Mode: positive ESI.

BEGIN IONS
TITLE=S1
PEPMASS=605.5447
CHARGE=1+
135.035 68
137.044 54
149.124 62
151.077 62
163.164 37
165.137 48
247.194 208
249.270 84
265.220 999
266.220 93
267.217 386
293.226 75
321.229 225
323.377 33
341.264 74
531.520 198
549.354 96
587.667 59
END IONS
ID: The ion is C39H73O4+. This scan alone may not settle the call. RT 50.1 min.

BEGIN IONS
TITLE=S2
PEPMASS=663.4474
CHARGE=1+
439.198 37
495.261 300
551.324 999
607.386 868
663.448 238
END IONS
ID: [M+H]+ of C42H63O4P; best candidate, uncertain: Tris(2,4-di-tert-butylphenyl)phosphate, CC(C)(C)c1ccc(OP(=O)(Oc2ccc(C(C)(C)C)cc2C(C)(C)C)Oc2ccc(C(C)(C)C)cc2C(C)(C)C)c(C(C)(C)C)c1. RT 50.1 min.
Structure candidates for C42H63O4P [M+H]+, most likely first: Tris(2,4-di-tert-butylphenyl)phosphate, CC(C)(C)c1ccc(OP(=O)(Oc2ccc(C(C)(C)C)cc2C(C)(C)C)Oc2ccc(C(C)(C)C)cc2C(C)(C)C)c(C(C)(C)C)c1 50%; not listed 50%
Assigned peaks: 663.448: precursor; 607.386: C38H56O4P+; 551.324: C34H48O4P+; 495.261: C30H40O4P+

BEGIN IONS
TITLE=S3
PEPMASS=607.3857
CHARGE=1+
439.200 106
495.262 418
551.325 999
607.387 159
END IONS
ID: C38H56O4P+; most likely C38H55O4P as [M+H]+. No structure assigned. RT 50.1 min.
Structure candidates for C38H55O4P [M+H]+, most likely first: CC(C)(C)c1ccc(OP(=O)(Oc2ccc(C(C)(C)C)cc2C(C)(C)C)Oc2ccc(C(C)(C)C)cc2C(C)(C)C)cc1 (in silico) 17%; (2-tert-butylphenyl) bis(2,4-ditert-butylphenyl) phosphate, CC(C)(C)c1ccc(OP(=O)(Oc2ccccc2C(C)(C)C)Oc2ccc(C(C)(C)C)cc2C(C)(C)C)c(C(C)(C)C)c1 3%; not listed 80%
Assigned peaks: 607.387: precursor; 551.325: C34H48O4P+; 495.262: C30H40O4P+; 439.200: C26H32O4P+

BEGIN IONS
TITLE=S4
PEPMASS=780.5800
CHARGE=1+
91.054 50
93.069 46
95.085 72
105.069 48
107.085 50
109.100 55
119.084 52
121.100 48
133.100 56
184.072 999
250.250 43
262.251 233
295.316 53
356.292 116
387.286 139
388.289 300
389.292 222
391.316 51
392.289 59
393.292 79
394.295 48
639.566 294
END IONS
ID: Ion formula probably C45H83NO7P+. Class: Glycerophospholipids. RT 50.2 min.
Assigned peaks: 639.566: C43H75O3+; 392.289: C20H43NO4P+; 387.286: C25H39O3+; 356.292: C24H38NO+; 262.251: C18H32N+; 250.250: C17H32N+; 184.072: C5H15NO4P+; 133.100: C10H13+; 121.100: C9H13+; 119.084: C9H11+; 109.100: C8H13+; 107.085: C8H11+; 105.069: C8H9+; 95.085: C7H11+; 93.069: C7H9+; 91.054: C7H7+

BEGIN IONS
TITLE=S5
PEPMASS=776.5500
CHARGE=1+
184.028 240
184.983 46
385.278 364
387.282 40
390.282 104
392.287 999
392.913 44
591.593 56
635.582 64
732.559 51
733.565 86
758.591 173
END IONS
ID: Ion formula probably C45H79NO7P+. This scan alone may not settle the call. RT 50.3 min.

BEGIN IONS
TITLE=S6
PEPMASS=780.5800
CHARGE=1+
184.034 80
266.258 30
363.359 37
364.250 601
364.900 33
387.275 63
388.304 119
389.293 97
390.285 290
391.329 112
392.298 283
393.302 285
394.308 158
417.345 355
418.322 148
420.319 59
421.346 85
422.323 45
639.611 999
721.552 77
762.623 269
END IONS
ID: Ion formula probably C45H83NO7P+. This scan alone may not settle the call. RT 51.3 min.

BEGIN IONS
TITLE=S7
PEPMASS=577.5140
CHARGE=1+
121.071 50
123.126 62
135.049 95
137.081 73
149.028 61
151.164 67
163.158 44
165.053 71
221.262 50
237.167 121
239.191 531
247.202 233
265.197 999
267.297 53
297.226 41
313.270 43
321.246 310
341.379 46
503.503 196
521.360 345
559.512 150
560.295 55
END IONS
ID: The ion is C37H69O4+. This scan alone may not settle the call. RT 51.4 min.

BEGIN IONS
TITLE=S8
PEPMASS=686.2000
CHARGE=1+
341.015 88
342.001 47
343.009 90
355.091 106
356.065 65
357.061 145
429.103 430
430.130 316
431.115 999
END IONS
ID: Tentative formulas, best first: C31H37NNaO15+, score 0.52. If right, neutral C31H37NO15, [M+Na]+. Under C31H37NNaO15+: peaks explained: 431.115 C18H23O12+, 357.061 C9H18NaO13+, 355.091 C21H16NaO4+, 343.009 C7H12NaO14+. RT 51.6 min.

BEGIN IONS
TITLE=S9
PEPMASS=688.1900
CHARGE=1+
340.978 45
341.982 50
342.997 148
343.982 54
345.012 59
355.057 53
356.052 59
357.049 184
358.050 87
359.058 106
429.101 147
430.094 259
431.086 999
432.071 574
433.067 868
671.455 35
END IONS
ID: Tentative formulas, best first: C24H39N3O18P+, score 0.09. RT 51.7 min.

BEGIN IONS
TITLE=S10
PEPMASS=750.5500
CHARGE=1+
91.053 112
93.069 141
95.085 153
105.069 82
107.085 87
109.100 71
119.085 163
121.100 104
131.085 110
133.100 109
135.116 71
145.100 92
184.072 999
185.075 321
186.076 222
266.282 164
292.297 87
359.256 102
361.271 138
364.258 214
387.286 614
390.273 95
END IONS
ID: Low-mass fragments fit 145.100 C11H13+, 135.116 C10H15+, 133.100 C10H13+, 131.085 C10H11+, 121.100 C9H13+, 119.085 C9H11+, 109.100 C8H13+, 107.085 C8H11+, 105.069 C8H9+, 95.085 C7H11+, 93.069 C7H9+, 91.053 C7H7+. RT 51.7 min.

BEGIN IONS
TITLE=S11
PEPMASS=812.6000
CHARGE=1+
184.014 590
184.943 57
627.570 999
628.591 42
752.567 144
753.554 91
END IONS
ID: Tentatively the lipid PC 38:4 (C46H84NO8P, [M+H]+). What was isolated is the M+2 isotope of that ion. RT 51.8 min.

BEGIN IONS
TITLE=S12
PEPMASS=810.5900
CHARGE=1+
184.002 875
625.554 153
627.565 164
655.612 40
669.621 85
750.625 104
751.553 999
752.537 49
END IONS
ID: Ion formula probably C46H85NO8P+. This scan alone may not settle the call. RT 51.8 min.
Assigned peaks: 627.565: C42H75O3+; 625.554: C45H71N+•

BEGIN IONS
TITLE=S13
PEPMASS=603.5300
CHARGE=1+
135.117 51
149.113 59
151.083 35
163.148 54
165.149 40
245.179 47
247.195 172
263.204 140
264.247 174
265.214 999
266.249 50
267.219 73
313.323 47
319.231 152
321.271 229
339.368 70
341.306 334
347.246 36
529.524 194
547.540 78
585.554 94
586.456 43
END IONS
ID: Ion formula probably C39H71O4+. RT 52.0 min.

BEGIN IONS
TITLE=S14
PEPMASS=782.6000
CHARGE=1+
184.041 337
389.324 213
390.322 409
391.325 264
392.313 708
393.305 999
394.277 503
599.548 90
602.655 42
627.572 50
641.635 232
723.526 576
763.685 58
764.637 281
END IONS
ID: Ion formula probably C45H85NO7P+. This scan alone may not settle the call. RT 52.3 min.

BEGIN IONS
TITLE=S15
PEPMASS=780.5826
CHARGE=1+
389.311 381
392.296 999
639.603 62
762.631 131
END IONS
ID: Ion formula probably C45H83NO7P+. RT 52.3 min.

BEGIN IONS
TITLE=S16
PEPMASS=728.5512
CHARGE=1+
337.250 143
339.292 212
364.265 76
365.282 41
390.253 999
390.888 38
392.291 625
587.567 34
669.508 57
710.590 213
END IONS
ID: Ion formula probably C41H79NO7P+. This scan alone may not settle the call. RT 52.4 min.
Assigned peaks: 392.291: C27H38NO+; 365.282: C26H37O+; 337.250: C24H33O+

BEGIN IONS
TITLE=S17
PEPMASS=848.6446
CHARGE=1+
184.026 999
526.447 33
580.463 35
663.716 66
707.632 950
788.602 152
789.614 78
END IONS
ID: Ion formula probably C50H91NO7P+. RT 52.4 min.
Assigned peaks: 788.602: C48H85O6P+•; 184.026: C8H9O3P+•

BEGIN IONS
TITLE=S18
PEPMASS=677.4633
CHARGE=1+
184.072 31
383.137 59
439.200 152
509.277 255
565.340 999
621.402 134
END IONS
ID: Ion formula probably C43H66O4P+. RT 52.5 min.
Assigned peaks: 621.402: C39H58O4P+; 565.340: C35H50O4P+; 509.277: C31H42O4P+; 439.200: C26H32O4P+; 383.137: C22H24O4P+

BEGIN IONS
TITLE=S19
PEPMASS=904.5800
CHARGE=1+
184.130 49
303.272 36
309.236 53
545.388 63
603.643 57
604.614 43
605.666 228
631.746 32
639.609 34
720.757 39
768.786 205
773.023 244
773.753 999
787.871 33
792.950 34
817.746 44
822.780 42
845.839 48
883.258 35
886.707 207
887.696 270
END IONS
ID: Ion formula probably C47H87NO13P+. This scan alone may not settle the call. Much of the strong signal is not assigned to this ion. RT 52.6 min.

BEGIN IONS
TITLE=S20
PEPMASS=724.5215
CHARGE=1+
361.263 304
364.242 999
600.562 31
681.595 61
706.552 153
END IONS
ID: Ion formula probably C41H75NO7P+. This scan alone may not settle the call. RT 52.6 min.

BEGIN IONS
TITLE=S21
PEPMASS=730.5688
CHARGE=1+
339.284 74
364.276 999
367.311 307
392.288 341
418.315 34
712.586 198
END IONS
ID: The ion is C41H81NO7P+. This scan alone may not settle the call. RT 52.7 min.

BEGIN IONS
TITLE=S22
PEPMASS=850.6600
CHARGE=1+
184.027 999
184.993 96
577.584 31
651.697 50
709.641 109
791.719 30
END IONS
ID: Tentatively the lipid PC 42:3 (C50H94NO8P, [M+H-H2O]+). This scan alone may not settle the call. RT 52.8 min.
Assigned peaks: 184.027: C8H9O3P+•

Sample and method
Organism or sample type: Homo sapiens
Acquired on: LTQ Orbitrap Velos
Preparation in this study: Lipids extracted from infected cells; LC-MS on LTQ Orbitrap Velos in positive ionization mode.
Sample: strain: 2B4; material: cells; method: lipidomics, positive ionization, LTQ Orbitrap Velos; dose: MOI 5; time: 48 h post-infection; treatment: icSARS-CoV delta ORF6 mutant infection
Title: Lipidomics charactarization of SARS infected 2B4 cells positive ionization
